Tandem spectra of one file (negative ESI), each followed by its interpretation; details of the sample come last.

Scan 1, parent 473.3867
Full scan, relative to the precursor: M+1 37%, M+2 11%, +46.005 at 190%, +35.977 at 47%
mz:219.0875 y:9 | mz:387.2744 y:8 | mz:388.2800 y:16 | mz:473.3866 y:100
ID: Tentative composition C27H53O6-. A better scan would help confirm this. Estimated probability 0.82. Eluted at 10.4 min.
Peak formulas, by exact mass: 473.3866 = C27H53O6- precursor; 387.2744 = C21H39O6- loss of C6H14; 219.0875 = C9H15O6-

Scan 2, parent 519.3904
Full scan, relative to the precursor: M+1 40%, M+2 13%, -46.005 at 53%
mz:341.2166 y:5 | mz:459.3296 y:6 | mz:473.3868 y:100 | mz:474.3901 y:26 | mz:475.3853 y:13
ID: Tentative composition C28H55O8-. Estimated probability 0.72. Eluted at 10.4 min.
Peak formulas, by exact mass: 473.3868 = C27H53O6- loss of CH2O2

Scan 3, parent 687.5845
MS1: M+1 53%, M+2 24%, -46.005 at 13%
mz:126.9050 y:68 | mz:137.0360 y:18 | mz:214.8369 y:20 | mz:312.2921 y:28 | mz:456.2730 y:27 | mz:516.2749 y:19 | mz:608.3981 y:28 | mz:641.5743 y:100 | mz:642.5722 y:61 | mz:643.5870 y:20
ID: Reads as inorganic or metal-containing ion. A better scan would help confirm this. Estimated probability 0.78. Eluted at 10.4 min.

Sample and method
Organism or sample type: Asparagopsis taxiformis
Instrument: Bruker timsTOF
Material: gametophyte thalli
Time: Spring
Sampling year: 2023
This injection: month: 4; sample source: sample; site: Bat galim
Dataset: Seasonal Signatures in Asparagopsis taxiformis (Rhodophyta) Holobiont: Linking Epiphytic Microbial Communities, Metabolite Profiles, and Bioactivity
